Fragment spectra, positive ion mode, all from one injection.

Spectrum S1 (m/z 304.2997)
- +++, > 50 %: 304.2997 [C21H38N+ (precursor)]
- ++, 10–50 %: 91.0543 [C7H7+]	212.2374 [C14H30N+ (C7H8 lost)]
What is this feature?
[M]+ of C21H38N: Benzododecinium, CCCCCCCCCCCC[N+](C)(C)Cc1ccccc1, or an isomer much like it. Class: Benzene and substituted derivatives. (p = 0.97). It comes off at 312 s.
Chance of each structure for C21H38N [M]+: Benzododecinium, CCCCCCCCCCCC[N+](C)(C)Cc1ccccc1: 0.97 | other: 0.03

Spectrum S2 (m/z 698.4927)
- +++, > 50 %: 509.4568 [C32H61O4+]
- ++, 10–50 %: 81.0702 [C6H9+]	95.0856 [C7H11+]	109.1014 [C8H13+]	120.9663	164.0083
- +, ≤ 10 %: 83.0857 [C6H11+]	85.1015 [C6H13+]	97.1013 [C7H13+]	123.1165 [C9H15+]	137.1327	535.4736 [C34H63O4+]	557.4532
Which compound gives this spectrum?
Tentative composition C35H73NO10P+. (p = 0.57). It comes off at 324 s.

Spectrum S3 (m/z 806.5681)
- +++, > 50 %: 146.9818 [C2H5NaO4P+]	172.1334 [C9H18NO2+]	200.1280 [C10H18NO3+]
- ++, 10–50 %: 86.0966 [C5H12N+]	173.1368	201.1312	314.1950	315.1989 [C23H25N+•]	316.2018	357.2396	358.2427	386.2361	623.5010	747.4940 [C41H73NaO8P+ (C3H9N lost)]	806.5617 [C44H82NNaO8P+ (precursor)]
- +, ≤ 10 %: 174.1386	385.2333	700.4323
What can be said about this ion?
A weak lead: PC 36:3, C44H82NO8P, [M+Na]+. (p = 0.52). It comes off at 315 s.

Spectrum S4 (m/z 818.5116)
- +++, > 50 %: 172.1334 [C9H18NO2+]	200.1282 [C10H18NO3+]	314.1959 [C16H28NO5+]
- ++, 10–50 %: 357.2387 [C18H33N2O5+]	385.2341 [C19H33N2O6+]	485.2860 [C24H41N2O8+]	556.3623 [C30H52O9+•]
- +, ≤ 10 %: 80.0385	154.1228	167.9268	182.1184	184.0730	186.1132 [C9H16NO3+]	327.3728	784.7654
Best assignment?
Tentative composition C39H72N5O13+. (p = 0.58). It comes off at 327 s.

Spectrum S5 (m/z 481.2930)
- +++, > 50 %: 327.2895 [C20H39O3+]
- ++, 10–50 %: 81.0702 [C6H9+]	95.0856 [C7H11+]	98.9843 [H4O4P+]	109.1012 [C8H13+]	155.0105 [C3H8O5P+]
- +, ≤ 10 %: 83.0858 [C6H11+]	85.1015 [C6H13+]	97.1014 [C7H13+]	111.1170	123.1170	136.9999 [C3H6O4P+]	463.2818 [C23H44O7P+ (H2O lost)]
Which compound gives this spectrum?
Tentative composition C23H46O8P+. Class: Glycerophospholipids. (p = 0.79). It comes off at 314 s.

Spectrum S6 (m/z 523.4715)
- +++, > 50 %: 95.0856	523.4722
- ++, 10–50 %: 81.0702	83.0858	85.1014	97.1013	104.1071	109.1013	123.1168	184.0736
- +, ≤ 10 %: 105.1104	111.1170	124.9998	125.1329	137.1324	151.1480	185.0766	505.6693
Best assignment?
Low-mass fragments fit 151.1480 C11H19+, 137.1324 C10H17+, 125.1329 C9H17+, 123.1168 C9H15+, 111.1170 C8H15+, 109.1013 C8H13+, 104.1071 C5H14NO+, 97.1013 C7H13+, 95.0856 C7H11+, 85.1014 C6H13+, 83.0858 C6H11+, 81.0702 C6H9+. Often a marker: 104.1071 (choline); isomers are possible. It comes off at 313 s.

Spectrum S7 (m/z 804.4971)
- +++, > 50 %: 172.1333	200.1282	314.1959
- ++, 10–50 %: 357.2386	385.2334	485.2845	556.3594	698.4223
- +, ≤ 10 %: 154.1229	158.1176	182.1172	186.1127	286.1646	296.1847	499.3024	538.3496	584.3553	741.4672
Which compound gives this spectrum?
Low-mass fragments fit 172.1333 C9H18NO2+, 158.1176 C8H16NO2+, 154.1229 C9H16NO+. It comes off at 317 s.

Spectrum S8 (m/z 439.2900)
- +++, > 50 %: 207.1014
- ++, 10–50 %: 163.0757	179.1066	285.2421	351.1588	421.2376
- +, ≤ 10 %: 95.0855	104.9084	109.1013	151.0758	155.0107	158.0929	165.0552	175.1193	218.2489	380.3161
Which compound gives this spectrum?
Low-mass fragments fit 151.0758 C9H11O2+, 109.1013 C8H13+. Candidate ion formulas, none certain: C21H43O9+, score 0.42. It comes off at 312 s.

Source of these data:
Source: Bacillus cereus
Acquired on: Q Exactive
Preparation in this study: Solid LB culture, 48 h; LC-MS/MS on a Q Exactive.
This injection: strain: AH187; time: 48 h; medium: LB agar
Data set: Baccereus
Tags: Bacillus cereus mutants
